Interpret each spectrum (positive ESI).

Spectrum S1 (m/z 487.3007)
81.0701 36 C6H9+
93.0700 29 C7H9+
95.0856 59 C7H11+
105.0700 35 C8H9+
107.0856 52 C8H11+
109.1012 33 C8H13+
119.0856 64 C9H11+
121.1012 53
133.1012 61 C10H13+
135.1169 30 C10H15+
145.1013 75 C11H13+
147.1170 51 C11H15+
149.1326 30 C11H17+
157.1012 35 C12H13+
159.1170 87 C12H15+
161.1326 89 C12H17+
171.1169 51 C13H15+
173.1326 89 C13H17+
175.1482 42 C13H19+
185.1326 56 C14H17+
187.1481 100 C14H19+
199.1481 68 C15H19+
201.1638 43 C15H21+
231.1383 30 C15H19O2+
233.1537 40 C15H21O2+
245.1539 33 C16H21O2+
423.2877 49 C28H39O3+ (CH2O2 + H2O lost)
469.2920 49 C29H41O5+ (H2O lost)
Annotation: Ion formula C29H43O6+; adduct and structure open. A better scan would help confirm this. Estimated probability 0.92. RT 4.2 min.

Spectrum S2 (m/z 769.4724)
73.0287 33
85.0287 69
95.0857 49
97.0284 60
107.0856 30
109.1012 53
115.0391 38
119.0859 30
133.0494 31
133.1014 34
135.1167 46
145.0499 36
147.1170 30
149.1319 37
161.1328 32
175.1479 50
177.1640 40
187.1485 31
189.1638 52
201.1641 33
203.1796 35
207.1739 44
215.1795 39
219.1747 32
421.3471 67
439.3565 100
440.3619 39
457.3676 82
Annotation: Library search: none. No confident formula. By mass alone: 161.1328 C12H17+, 147.1170 C11H15+, 135.1167 C10H15+, 133.1014 C10H13+, 119.0859 C9H11+, 115.0391 C5H7O3+, 109.1012 C8H13+, 107.0856 C8H11+, 95.0857 C7H11+, 85.0287 C4H5O2+, 73.0287 C3H5O2+. RT 4.2 min.

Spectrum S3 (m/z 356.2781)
55.0547 6 C4H7+
67.0546 10 C5H7+
69.0702 8 C5H9+
74.0240 12 C2H4NO2+
81.0700 18 C6H9+
93.0698 6 C7H9+
95.0857 16 C7H11+
105.0699 7 C8H9+
107.0852 9 C8H11+
109.1014 10 C8H13+
119.0854 7 C9H11+
121.1012 8
123.1169 6 C9H15+
133.1011 6 C10H13+
135.1169 9 C10H15+
145.1012 6 C11H13+
147.1165 6 C11H15+
159.1170 9 C12H15+
161.1324 5 C12H17+
179.0338 28
197.0440 6
228.1596 6 C12H22NO3+
292.2638 23 C19H34NO+ (CH2O2 + H2O lost)
293.2467 7 C19H33O2+ (CH5NO2 lost)
299.0901 6
310.2735 100 C19H36NO2+ (CH2O2 lost)
311.2761 23
356.2798 40 C20H38NO4+ precursor
Annotation: C20H38NO4+; most likely C20H37NO4 as [M+H]+. No structure assigned. A better scan would help confirm this. Estimated probability 0.81. RT 4.2 min.
Structure candidates for C20H37NO4 [M+H]+, most likely first: 0.05 18-(carboxymethylamino)octadec-9-enoic acid, O=C(O)CCCCCCCC=CCCCCCCCCNCC(=O)O; 0.05 NC(CCCCCCCCC=CCCCCCCCC(=O)O)C(=O)O (in silico); 0.90 something else

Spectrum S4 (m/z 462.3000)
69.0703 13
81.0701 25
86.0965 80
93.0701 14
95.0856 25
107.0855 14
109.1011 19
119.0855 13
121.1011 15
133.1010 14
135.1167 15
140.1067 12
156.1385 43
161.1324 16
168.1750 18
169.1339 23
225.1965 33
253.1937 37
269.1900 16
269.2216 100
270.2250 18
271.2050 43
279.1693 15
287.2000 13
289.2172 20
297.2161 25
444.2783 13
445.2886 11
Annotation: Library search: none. No confident formula. By mass alone: 168.1750 C11H22N+, 161.1324 C12H17+, 135.1167 C10H15+, 133.1010 C10H13+, 119.0855 C9H11+, 109.1011 C8H13+, 107.0855 C8H11+, 95.0856 C7H11+, 93.0701 C7H9+, 86.0965 C5H12N+, 81.0701 C6H9+, 69.0703 C5H9+. RT 4.2 min.

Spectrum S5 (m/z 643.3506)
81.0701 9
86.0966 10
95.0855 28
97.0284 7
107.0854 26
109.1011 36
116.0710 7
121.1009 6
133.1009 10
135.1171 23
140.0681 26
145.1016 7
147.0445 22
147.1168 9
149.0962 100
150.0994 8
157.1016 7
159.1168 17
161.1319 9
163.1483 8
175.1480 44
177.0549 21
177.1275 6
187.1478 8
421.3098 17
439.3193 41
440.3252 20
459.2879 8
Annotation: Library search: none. No confident formula. By mass alone: 163.1483 C12H19+, 159.1168 C12H15+, 157.1016 C12H13+, 147.1168 C11H15+, 145.1016 C11H13+, 135.1171 C10H15+, 133.1009 C10H13+, 116.0710 C5H10NO2+, 109.1011 C8H13+, 107.0854 C8H11+, 95.0855 C7H11+, 86.0966 C5H12N+, 81.0701 C6H9+. RT 4.2 min.

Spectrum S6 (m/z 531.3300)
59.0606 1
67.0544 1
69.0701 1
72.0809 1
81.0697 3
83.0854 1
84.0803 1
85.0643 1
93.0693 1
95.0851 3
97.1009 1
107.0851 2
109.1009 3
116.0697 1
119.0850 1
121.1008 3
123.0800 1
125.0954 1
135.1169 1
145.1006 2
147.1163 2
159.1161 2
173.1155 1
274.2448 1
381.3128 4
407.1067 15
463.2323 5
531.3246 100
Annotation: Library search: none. No confident formula. By mass alone: 135.1169 C10H15+, 116.0697 C5H10NO2+, 109.1009 C8H13+, 97.1009 C7H13+, 84.0803 C5H10N+, 83.0854 C6H11+, 81.0697 C6H9+, 72.0809 C4H10N+, 69.0701 C5H9+, 67.0544 C5H7+, 59.0606 C2H7N2+. RT 4.2 min.

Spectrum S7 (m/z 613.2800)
70.0656 4 C4H8N+
86.0966 5 C5H12N+
95.0855 8 C7H11+
107.0855 4 C8H11+
109.1011 4 C8H13+
119.0857 8 C9H11+
121.1012 4
126.0219 34 C2H8NO3S+
133.1009 5 C10H13+
140.0684 20
159.1170 4 C12H15+
199.1481 5 C15H19+
208.0636 11 C7H14NO4S+
209.1323 10
213.1638 5 C16H21+
227.1429 13 C16H19O+
241.1956 4 C18H25+
319.2423 18
320.2471 4
337.2529 39
338.2556 13
462.2669 100 C22H40NO9+
463.2696 29
480.2781 28
481.2787 8
498.2857 17
499.2891 9
516.2988 4
Annotation: Tentatively 3-Sulfocholyltaurine, CC(CCC(=O)NCCS(=O)(=O)O)C1CCC2C3C(O)CC4CC(OS(=O)(=O)O)CCC4(C)C3CC(O)C12C or a related isomer (C26H45NO10S2, [M+NH4]+). Estimated probability 0.52. RT 4.2 min.
Structure candidates for C26H45NO10S2 [M+NH4]+, most likely first: 0.28 3-Sulfocholyltaurine, CC(CCC(=O)NCCS(=O)(=O)O)C1CCC2C3C(O)CC4CC(OS(=O)(=O)O)CCC4(C)C3CC(O)C12C; 0.14 CC(CCC(=O)NCCS(=O)(=O)O)C1CCC2C3C(OS(=O)(=O)O)CC4CC(O)CCC4(C)C3CC(O)C12C; 0.03 CC(CCC(=O)NCCS(=O)(=O)O)C1CCC2C3C(O)CC4CC(O)CCC4(C)C3CC(OS(=O)(=O)O)C12C (in silico); 0.55 something else

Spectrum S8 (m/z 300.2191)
67.0546 18 C5H7+
69.0703 32 C5H9+
79.0545 28 C6H7+
81.0701 45 C6H9+
83.0857 15 C6H11+
85.0649 17 C5H9O+
89.0599 17
93.0700 48 C7H9+
95.0857 31 C7H11+
105.0698 17 C8H9+
107.0854 40 C8H11+
109.1013 25 C8H13+
119.0858 15 C9H11+
121.0646 14 C8H9O+
121.1009 40
123.1166 15 C9H15+
131.0859 14 C10H11+
133.1012 14 C10H13+
135.1171 15 C10H15+
139.0757 9 C8H11O2+
161.1330 19 C12H17+
163.0389 43
163.1483 100 C12H19+
187.1486 17 C14H19+
205.1592 9 C14H21O+ (C2H9NO3 lost)
245.0802 56
273.0763 21
283.1724 44
Annotation: Ion formula probably C16H30NO4+. A better scan would help confirm this. Estimated probability 0.61. RT 4.2 min.

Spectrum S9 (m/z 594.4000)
81.0701 43 C6H9+
95.0856 91 C7H11+
105.0700 34 C8H9+
107.0856 43 C8H11+
109.1013 47 C8H13+
119.0857 44 C9H11+
121.1012 57
133.1013 65 C10H13+
147.1171 56 C11H15+
149.1328 54 C11H17+
159.1168 49 C12H15+
161.1326 61 C12H17+
173.1323 46 C13H17+
175.1480 35 C13H19+
177.1642 40 C13H21+
180.1019 78 C10H14NO2+
187.1485 35 C14H19+
189.1640 99 C14H21+
201.1639 61 C15H21+
203.1802 35 C15H23+
207.1747 100 C14H23O+
249.1853 59 C16H25O2+
303.1705 38
419.3312 36 C30H43O+
425.3416 79 C29H45O2+
437.3440 85
438.3405 34 C22H48NO7+
455.3517 33 C30H47O3+
Annotation: Ion formula C33H56NO8+; adduct and structure open. A better scan would help confirm this. Estimated probability 0.94. RT 4.2 min.

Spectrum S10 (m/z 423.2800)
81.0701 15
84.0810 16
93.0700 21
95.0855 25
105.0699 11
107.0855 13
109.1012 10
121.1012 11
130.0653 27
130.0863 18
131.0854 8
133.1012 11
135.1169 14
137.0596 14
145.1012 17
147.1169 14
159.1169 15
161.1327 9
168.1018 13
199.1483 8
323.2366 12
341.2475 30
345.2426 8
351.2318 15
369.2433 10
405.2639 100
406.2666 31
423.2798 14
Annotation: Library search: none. No confident formula. By mass alone: 161.1327 C12H17+, 159.1169 C12H15+, 147.1169 C11H15+, 145.1012 C11H13+, 135.1169 C10H15+, 133.1012 C10H13+, 131.0854 C10H11+, 130.0653 C9H8N+, 109.1012 C8H13+, 107.0855 C8H11+, 105.0699 C8H9+, 95.0855 C7H11+, 93.0700 C7H9+, 84.0810 C5H10N+, 81.0701 C6H9+. RT 4.2 min.

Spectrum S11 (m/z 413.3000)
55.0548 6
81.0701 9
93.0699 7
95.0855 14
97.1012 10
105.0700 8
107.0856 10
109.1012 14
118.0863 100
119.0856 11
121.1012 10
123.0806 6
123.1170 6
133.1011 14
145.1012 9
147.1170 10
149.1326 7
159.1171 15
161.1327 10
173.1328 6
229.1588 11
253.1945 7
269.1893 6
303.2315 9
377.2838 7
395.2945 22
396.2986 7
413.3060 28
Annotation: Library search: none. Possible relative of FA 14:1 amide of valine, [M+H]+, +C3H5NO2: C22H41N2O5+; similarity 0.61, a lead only. Ranked ion formulas (unconfirmed): C22H41N2O5+ 0.29. By mass alone: 173.1328 C13H17+, 161.1327 C12H17+, 159.1171 C12H15+, 149.1326 C11H17+, 147.1170 C11H15+, 145.1012 C11H13+, 133.1011 C10H13+, 123.1170 C9H15+, 119.0856 C9H11+, 118.0863 C5H12NO2+, 109.1012 C8H13+, 107.0856 C8H11+, 105.0700 C8H9+, 97.1012 C7H13+, 95.0855 C7H11+, 93.0699 C7H9+, 81.0701 C6H9+, 55.0548 C4H7+. RT 4.2 min.

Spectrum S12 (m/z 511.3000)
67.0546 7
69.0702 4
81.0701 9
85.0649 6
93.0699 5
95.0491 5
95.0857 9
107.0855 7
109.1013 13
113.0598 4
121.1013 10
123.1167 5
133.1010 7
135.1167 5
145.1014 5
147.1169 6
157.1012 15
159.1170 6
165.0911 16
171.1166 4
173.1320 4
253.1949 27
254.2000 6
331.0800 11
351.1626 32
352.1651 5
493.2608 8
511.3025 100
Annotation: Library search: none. No confident formula. By mass alone: 159.1170 C12H15+, 157.1012 C12H13+, 147.1169 C11H15+, 145.1014 C11H13+, 135.1167 C10H15+, 133.1010 C10H13+, 123.1167 C9H15+, 109.1013 C8H13+, 107.0855 C8H11+, 95.0857 C7H11+, 93.0699 C7H9+, 81.0701 C6H9+, 69.0702 C5H9+, 67.0546 C5H7+. RT 4.3 min.

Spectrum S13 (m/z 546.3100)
81.0700 6 C6H9+
95.0856 6 C7H11+
97.1014 6 C7H13+
99.0805 4 C6H11O+
107.0856 7 C8H11+
109.1013 7 C8H13+
119.0854 5 C9H11+
121.1011 5
133.1013 6 C10H13+
145.1013 5 C11H13+
147.1172 4
159.1171 8 C12H15+
161.1326 5 C12H17+
173.1326 4 C13H17+
187.1482 4
217.1585 5 C15H21O+
229.1589 13 C16H21O+
243.1742 10 C17H23O+
253.1947 4 C19H25+
269.1902 7 C19H25O+
303.2318 7 C20H31O2+
367.3014 5
377.2852 6 C24H41OS+
395.2949 34 C24H43O2S+
396.2981 14
413.3053 100 C24H45O3S+
414.3090 34
431.3157 4
Annotation: Ion formula probably C27H48NO8S+. Estimated probability 0.77. RT 4.3 min.

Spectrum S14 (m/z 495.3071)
67.0548 2 C5H7+
69.0702 2 C5H9+
81.0700 5 C6H9+
83.0856 2 C6H11+
93.0701 4 C7H9+
95.0854 8 C7H11+
105.0703 2 C8H9+
107.0855 4 C8H11+
109.1011 5 C8H13+
119.0858 2 C9H11+
121.1014 5
123.1169 2 C9H15+
126.0225 2
133.1014 4 C10H13+
135.1167 3 C10H15+
137.1325 2 C10H17+
145.1012 4 C11H13+
147.1168 4 C11H15+
159.1172 4 C12H15+
161.1323 2 C12H17+
163.1487 2 C12H19+
173.0597 14 C11H9O2+
173.1327 2 C13H17+
187.1491 2 C14H19+
397.2727 4
407.2943 2
425.3062 2
495.3088 100 C29H44NaO5+ precursor
Annotation: C29H44NaO5+; most likely C29H44O5 as [M+Na]+. No structure assigned. Another ion of the same compound would help confirm this. Estimated probability 0.72. RT 4.3 min.

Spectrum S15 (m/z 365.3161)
67.0546 6 C5H7+
70.0655 33 C4H8N+
72.0811 100 C4H10N+
79.0545 5 C6H7+
81.0701 6 C6H9+
89.1075 8 C4H13N2+
91.0544 7 C7H7+
93.0700 7 C7H9+
95.0855 7 C7H11+
105.0700 9 C8H9+
107.0857 6 C8H11+
119.0855 9 C9H11+
126.0530 5
126.0913 8 C7H12NO+
131.0853 5 C10H11+
133.1011 8 C10H13+
138.1278 10 C9H16N+
147.1166 6 C11H15+
161.1328 6 C12H17+
175.1483 8 C13H19+
217.1951 10 C16H25+
241.1955 5
259.2055 9
267.2065 6 C15H27N2O2+ (C7H14 lost)
330.2789 59 C22H36NO+ (H2O + NH3 lost)
331.2821 15
347.3059 69 C22H39N2O+ (H2O lost)
348.3094 22
Annotation: A weak lead: FA 18:3;O amide of putrescine, C22H40N2O2, [M+H]+. Estimated probability 0.81. RT 4.3 min.

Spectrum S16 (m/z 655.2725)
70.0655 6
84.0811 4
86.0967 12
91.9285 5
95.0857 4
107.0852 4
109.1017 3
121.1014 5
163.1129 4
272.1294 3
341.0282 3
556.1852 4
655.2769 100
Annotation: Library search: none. No confident formula. By mass alone: 163.1129 C11H15O+, 109.1017 C8H13+, 95.0857 C7H11+, 86.0967 C5H12N+, 84.0811 C5H10N+, 70.0655 C4H8N+. RT 4.3 min.

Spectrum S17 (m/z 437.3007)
55.0548 5 C4H7+
71.0859 11 C5H11+
83.0857 6 C6H11+
84.0809 13 C5H10N+
97.1013 15 C7H13+
99.0805 7 C6H11O+
107.0855 7 C8H11+
125.0962 16 C8H13O+
130.0863 7 C6H12NO2+
138.1278 6 C9H16N+
159.1170 5 C12H15+
189.1123 6 C9H17O4+
204.1749 99 C14H22N+
205.1782 14
258.1852 11 C17H24NO+
267.2065 84 C15H27N2O2+
268.2098 15
275.2117 11 C17H27N2O+
276.1954 100 C17H26NO2+
277.1980 19
321.2172 25 C18H29N2O3+
322.2203 5
339.2281 59 C18H31N2O4+ (C6H10O lost)
340.2315 12
374.2694 9 C23H36NO3+ (CH5NO2 lost)
401.2805 5 C24H37N2O3+ (2 H2O lost)
419.2909 11 C24H39N2O4+ (H2O lost)
437.3010 72 C24H41N2O5+ precursor
Annotation: Ion formula probably C24H41N2O5+. Estimated probability 0.64. RT 4.3 min.

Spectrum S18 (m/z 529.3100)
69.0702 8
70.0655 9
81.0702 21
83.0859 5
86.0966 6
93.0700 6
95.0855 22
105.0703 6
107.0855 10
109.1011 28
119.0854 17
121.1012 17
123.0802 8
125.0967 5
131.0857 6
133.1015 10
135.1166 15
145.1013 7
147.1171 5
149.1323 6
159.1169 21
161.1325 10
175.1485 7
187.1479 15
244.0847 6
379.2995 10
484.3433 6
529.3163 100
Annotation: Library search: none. No confident formula. By mass alone: 161.1325 C12H17+, 159.1169 C12H15+, 149.1323 C11H17+, 147.1171 C11H15+, 145.1013 C11H13+, 135.1166 C10H15+, 133.1015 C10H13+, 131.0857 C10H11+, 119.0854 C9H11+, 109.1011 C8H13+, 107.0855 C8H11+, 105.0703 C8H9+, 95.0855 C7H11+, 93.0700 C7H9+, 86.0966 C5H12N+, 83.0859 C6H11+, 81.0702 C6H9+, 70.0655 C4H8N+, 69.0702 C5H9+. RT 4.3 min.

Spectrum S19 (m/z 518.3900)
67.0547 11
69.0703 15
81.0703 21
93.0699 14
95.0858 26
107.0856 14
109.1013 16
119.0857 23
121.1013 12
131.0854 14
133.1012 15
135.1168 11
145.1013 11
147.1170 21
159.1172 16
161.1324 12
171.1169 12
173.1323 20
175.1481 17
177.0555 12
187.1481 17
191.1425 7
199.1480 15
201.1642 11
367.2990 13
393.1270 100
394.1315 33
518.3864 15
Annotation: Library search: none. No confident formula. By mass alone: 171.1169 C13H15+, 161.1324 C12H17+, 159.1172 C12H15+, 147.1170 C11H15+, 145.1013 C11H13+, 135.1168 C10H15+, 133.1012 C10H13+, 131.0854 C10H11+, 119.0857 C9H11+, 109.1013 C8H13+, 107.0856 C8H11+, 95.0858 C7H11+, 93.0699 C7H9+, 81.0703 C6H9+, 69.0703 C5H9+, 67.0547 C5H7+. RT 4.3 min.

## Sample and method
Organism or sample type: Mus musculus
Mass spectrometer: Q Exactive
Preparation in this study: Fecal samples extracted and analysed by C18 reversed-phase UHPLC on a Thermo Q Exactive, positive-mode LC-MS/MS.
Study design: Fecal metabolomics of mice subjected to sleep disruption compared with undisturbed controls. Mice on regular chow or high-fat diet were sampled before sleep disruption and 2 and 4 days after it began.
Method: C18 RP UHPLC, Q Exactive, positive mode
Latitude and longitude as deposited: 42.06 N, 87.67 W
Material: feces
Treatment: control (no sleep disruption)
Medium: regular chow diet
Time: day 2 of sleep disruption
Strain: C57BL/6N
Title: ONR MouseStudy
Keywords: Sleep Disruption
Accession: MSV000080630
